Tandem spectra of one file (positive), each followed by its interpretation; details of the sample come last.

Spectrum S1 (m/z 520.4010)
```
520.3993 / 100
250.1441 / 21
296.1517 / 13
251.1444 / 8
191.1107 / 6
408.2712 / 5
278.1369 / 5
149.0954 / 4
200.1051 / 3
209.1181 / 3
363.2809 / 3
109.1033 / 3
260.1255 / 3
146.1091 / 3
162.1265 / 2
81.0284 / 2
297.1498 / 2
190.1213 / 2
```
Tentative composition C31H54NO5+. A better scan would help confirm this. Retention 7.6 min.

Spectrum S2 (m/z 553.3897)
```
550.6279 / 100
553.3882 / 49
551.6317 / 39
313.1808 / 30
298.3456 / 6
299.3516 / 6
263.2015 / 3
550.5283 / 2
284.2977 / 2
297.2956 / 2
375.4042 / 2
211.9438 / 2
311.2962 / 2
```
Tentative composition C30H58NaO5S+. A better scan would help confirm this. Much of the strong signal is not assigned to this ion. Retention 8.1 min.

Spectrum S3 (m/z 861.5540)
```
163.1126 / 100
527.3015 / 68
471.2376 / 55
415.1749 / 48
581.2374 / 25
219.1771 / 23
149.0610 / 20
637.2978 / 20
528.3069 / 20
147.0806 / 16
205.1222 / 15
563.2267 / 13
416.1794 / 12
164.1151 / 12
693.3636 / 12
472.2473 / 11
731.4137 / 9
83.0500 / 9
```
Formula: undetermined. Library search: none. Retention 7.6 min.

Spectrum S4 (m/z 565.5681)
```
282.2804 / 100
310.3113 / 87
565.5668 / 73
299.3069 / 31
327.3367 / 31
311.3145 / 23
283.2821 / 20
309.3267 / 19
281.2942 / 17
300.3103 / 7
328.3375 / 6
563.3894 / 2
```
Likely N-[2-(hexadecanoylamino)ethyl]octadecanamide, CCCCCCCCCCCCCCCCCC(=O)NCCNC(=O)CCCCCCCCCCCCCCC or a close isomer (C36H72N2O2, [M+H]+). Class: Fatty Acyls. Retention 8.1 min.
Chance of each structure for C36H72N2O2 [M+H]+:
  N-[2-(hexadecanoylamino)ethyl]octadecanamide, CCCCCCCCCCCCCCCCCC(=O)NCCNC(=O)CCCCCCCCCCCCCCC, p=0.73
  none of these, p=0.27

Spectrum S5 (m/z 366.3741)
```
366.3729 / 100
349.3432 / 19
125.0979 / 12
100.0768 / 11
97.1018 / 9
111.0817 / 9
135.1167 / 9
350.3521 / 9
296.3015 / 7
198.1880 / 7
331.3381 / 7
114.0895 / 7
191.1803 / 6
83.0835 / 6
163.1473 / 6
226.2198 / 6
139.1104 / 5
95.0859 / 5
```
Neutral losses: H2O + NH3 to 331.3381. The ion is C24H48NO+. A better scan would help confirm this. Retention 8.1 min.

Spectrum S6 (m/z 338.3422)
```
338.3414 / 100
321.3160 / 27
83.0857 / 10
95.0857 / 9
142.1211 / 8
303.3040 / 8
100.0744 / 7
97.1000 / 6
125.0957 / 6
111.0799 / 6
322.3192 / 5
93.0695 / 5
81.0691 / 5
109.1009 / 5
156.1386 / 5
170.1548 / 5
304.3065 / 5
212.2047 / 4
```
Neutral losses: NH3 to 321.3160, H2O + NH3 to 303.3040. Fragment formulas: 321.3160 C22H41O+, 95.0857 C7H11+, 83.0857 C6H11+. Tentatively the lipid FA 22:1 amide (C22H43NO, [M+H]+). Retention 7.5 min.

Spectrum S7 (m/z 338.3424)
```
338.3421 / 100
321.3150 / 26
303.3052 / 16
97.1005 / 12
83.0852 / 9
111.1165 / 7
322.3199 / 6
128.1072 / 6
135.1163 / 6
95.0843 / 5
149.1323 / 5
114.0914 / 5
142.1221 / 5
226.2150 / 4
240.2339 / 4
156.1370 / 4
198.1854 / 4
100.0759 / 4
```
Neutral losses: NH3 to 321.3150, H2O + NH3 to 303.3052. Assigned ions: 321.3150 C22H41O+, 303.3052 C22H39+, 128.1072 C7H14NO+, 111.1165 C8H15+, 97.1005 C7H13+, 83.0852 C6H11+. Tentatively the lipid FA 22:1 amide (C22H43NO, [M+H]+). Retention 7.5 min.

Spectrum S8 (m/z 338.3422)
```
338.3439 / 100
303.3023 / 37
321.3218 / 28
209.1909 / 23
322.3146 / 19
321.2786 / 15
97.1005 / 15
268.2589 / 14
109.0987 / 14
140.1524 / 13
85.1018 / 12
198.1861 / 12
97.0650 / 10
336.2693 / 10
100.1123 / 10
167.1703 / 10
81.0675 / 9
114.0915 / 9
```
Main product ions: 209.1909 C14H25O+, 198.1861 C12H24NO+, 100.1123 C6H14N+, 97.1005 C7H13+, 97.0650 C6H9O+, 85.1018 C6H13+. The ion is C22H44NO+. Retention 8.1 min.

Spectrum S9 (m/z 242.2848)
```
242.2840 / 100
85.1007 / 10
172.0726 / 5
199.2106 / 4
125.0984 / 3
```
The ion is C16H36N+. Retention 7.2 min.

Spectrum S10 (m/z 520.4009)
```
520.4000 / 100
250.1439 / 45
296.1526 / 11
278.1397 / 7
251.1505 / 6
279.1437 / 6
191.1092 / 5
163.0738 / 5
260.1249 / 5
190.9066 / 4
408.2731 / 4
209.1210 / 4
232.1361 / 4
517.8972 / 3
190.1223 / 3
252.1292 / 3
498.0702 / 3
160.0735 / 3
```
Tentative composition C31H54NO5+. A better scan would help confirm this. Retention 7.6 min.

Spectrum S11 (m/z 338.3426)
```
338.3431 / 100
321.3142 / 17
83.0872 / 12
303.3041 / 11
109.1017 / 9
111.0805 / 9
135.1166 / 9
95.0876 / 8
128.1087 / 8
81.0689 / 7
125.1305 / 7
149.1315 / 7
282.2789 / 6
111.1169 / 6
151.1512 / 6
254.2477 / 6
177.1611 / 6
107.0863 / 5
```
Neutral losses: H2O + NH3 to 303.3041, C4H8 to 282.2789. Fragment formulas: 321.3142 C22H41O+, 303.3041 C22H39+, 109.1017 C8H13+. Likely formula C22H43NO ([M+H]+, ion C22H44NO+). Retention 7.6 min.

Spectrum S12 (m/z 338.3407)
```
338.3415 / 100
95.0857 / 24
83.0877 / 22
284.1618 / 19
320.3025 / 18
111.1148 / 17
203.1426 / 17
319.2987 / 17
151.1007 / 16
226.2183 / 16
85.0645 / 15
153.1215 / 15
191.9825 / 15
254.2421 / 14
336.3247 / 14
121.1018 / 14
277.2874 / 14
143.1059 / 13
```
The ion is C22H44NO+. A better scan would help confirm this. Much of the strong signal is not assigned to this ion. Retention 7.0 min.

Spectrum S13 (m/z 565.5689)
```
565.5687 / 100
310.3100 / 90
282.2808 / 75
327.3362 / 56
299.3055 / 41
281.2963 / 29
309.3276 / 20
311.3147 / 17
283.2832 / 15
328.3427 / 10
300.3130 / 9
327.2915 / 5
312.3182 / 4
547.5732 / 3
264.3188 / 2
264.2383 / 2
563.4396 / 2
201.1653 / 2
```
Likely N-[2-(hexadecanoylamino)ethyl]octadecanamide, CCCCCCCCCCCCCCCCCC(=O)NCCNC(=O)CCCCCCCCCCCCCCC or a close isomer (C36H72N2O2, [M+H]+). Retention 7.9 min.
Chance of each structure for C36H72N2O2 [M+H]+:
  N-[2-(hexadecanoylamino)ethyl]octadecanamide, CCCCCCCCCCCCCCCCCC(=O)NCCNC(=O)CCCCCCCCCCCCCCC, p=0.72
  none of these, p=0.28

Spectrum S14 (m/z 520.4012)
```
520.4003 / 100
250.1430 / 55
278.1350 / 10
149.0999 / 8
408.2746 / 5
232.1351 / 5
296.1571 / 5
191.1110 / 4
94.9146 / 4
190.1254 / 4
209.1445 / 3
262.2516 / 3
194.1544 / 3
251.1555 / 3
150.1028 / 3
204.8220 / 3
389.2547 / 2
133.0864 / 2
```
Tentative composition C31H54NO5+. A better scan would help confirm this. Retention 7.6 min.

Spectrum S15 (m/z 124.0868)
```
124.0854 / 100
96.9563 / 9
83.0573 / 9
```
Tentative composition C6H10N3+. Possibly formed in the source. Retention 7.8 min.

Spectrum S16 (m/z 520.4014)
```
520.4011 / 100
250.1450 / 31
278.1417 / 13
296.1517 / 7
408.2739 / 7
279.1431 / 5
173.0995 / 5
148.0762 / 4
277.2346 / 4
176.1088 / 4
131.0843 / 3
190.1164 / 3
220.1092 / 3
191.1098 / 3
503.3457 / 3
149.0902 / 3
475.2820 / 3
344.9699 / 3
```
Tentative composition C31H54NO5+. A better scan would help confirm this. Retention 7.5 min.

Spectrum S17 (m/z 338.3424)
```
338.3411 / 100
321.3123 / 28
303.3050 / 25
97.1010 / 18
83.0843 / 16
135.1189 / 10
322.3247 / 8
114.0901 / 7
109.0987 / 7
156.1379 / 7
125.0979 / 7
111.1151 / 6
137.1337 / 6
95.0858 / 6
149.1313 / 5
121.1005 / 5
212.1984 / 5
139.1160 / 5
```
Neutral losses: H2O + NH3 to 303.3050. The ion is C22H44NO+. A better scan would help confirm this. Retention 7.6 min.

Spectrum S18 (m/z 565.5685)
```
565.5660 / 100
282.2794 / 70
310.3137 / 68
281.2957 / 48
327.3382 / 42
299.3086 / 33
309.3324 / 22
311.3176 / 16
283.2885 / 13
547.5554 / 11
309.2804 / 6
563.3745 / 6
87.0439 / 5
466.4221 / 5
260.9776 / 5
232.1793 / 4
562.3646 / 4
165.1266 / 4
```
Neutral losses: H2O to 547.5554. Likely N-[2-(hexadecanoylamino)ethyl]octadecanamide, CCCCCCCCCCCCCCCCCC(=O)NCCNC(=O)CCCCCCCCCCCCCCC or a close isomer (C36H72N2O2, [M+H]+). Retention 7.8 min.
Chance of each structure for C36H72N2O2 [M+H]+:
  N-[2-(hexadecanoylamino)ethyl]octadecanamide, CCCCCCCCCCCCCCCCCC(=O)NCCNC(=O)CCCCCCCCCCCCCCC, p=0.71
  none of these, p=0.29

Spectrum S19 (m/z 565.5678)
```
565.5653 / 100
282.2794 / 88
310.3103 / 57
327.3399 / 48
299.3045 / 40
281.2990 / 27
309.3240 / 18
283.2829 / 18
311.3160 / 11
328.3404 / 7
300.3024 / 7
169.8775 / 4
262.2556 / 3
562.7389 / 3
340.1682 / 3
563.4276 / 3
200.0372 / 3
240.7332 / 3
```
Likely N-[2-(hexadecanoylamino)ethyl]octadecanamide, CCCCCCCCCCCCCCCCCC(=O)NCCNC(=O)CCCCCCCCCCCCCCC or a close isomer (C36H72N2O2, [M+H]+). Class: Fatty Acyls. A better scan would help confirm this. Retention 7.9 min.
Chance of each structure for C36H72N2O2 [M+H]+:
  N-[2-(hexadecanoylamino)ethyl]octadecanamide, CCCCCCCCCCCCCCCCCC(=O)NCCNC(=O)CCCCCCCCCCCCCCC, p=0.72
  none of these, p=0.28

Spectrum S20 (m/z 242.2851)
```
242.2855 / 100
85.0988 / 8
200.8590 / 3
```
The ion is C16H36N+. A better scan would help confirm this. Retention 7.2 min.

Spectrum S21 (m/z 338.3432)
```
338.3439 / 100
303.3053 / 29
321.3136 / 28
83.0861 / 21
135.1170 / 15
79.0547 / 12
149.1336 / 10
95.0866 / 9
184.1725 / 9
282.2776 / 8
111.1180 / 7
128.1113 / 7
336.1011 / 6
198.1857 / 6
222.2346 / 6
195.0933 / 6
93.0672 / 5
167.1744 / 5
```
Neutral losses: H2O + NH3 to 303.3053. Tentatively the lipid FA 22:1 amide (C22H43NO, [M+H]+). Retention 8.1 min.

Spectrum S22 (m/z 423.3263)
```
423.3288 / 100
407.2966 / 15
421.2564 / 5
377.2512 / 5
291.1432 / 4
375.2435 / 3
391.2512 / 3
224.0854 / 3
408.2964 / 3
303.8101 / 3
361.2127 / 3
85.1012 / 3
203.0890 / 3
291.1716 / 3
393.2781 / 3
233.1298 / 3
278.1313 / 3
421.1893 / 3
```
Formula: undetermined. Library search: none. Retention 8.1 min.

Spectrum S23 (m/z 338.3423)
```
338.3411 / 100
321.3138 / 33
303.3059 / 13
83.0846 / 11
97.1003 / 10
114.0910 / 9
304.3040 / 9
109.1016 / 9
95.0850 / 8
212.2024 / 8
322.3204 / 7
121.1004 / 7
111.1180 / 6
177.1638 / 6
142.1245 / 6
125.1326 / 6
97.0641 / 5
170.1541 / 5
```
Neutral losses: H2O + NH3 to 303.3059. Main product ions: 321.3138 C22H41O+, 303.3059 C22H39+, 97.1003 C7H13+, 83.0846 C6H11+. Tentatively the lipid FA 22:1 amide (C22H43NO, [M+H]+). Retention 7.5 min.

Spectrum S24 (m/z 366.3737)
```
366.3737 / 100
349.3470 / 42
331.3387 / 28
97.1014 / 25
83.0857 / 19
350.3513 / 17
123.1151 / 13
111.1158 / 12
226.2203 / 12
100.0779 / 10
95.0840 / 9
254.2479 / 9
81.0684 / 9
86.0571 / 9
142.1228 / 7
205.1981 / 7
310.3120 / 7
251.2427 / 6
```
Neutral losses: NH3 to 349.3470, C4H8 to 310.3120. The ion is C24H48NO+. A better scan would help confirm this. Retention 8.1 min.

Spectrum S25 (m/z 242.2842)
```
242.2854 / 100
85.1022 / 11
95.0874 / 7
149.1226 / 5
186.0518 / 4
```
The ion is C16H36N+. Retention 7.1 min.

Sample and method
MS platform: maXis
Study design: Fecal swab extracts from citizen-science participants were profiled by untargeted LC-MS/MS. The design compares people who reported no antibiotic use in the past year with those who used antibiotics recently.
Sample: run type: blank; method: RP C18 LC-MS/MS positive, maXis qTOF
Study: AMG 500 antibiotics 09222016
Keywords: Fecal, American Gut, antibiotic
MassIVE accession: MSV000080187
